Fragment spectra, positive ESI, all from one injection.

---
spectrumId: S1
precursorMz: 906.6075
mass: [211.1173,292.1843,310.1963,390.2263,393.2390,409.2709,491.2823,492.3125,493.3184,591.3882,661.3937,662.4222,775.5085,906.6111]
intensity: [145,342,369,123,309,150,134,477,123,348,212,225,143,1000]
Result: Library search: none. Formula: undetermined. It comes off at 232 s.

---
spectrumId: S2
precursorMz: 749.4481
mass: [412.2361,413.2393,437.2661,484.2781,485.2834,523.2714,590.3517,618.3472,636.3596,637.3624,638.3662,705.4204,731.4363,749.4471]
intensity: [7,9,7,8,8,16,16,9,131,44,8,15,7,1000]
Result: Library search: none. Formula: undetermined. It comes off at 260 s.

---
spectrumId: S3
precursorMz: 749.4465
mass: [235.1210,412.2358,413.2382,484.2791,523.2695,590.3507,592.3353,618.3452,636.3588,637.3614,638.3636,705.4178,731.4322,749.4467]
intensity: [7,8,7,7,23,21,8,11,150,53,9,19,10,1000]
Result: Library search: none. Formula: undetermined. It comes off at 261 s.

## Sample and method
Organism or sample type: Paenibacillus peoriae
Acquired on: impact HD
Run details: time: day 7; material: ground coffee culture extract; extract: 50% methanol in water
Project: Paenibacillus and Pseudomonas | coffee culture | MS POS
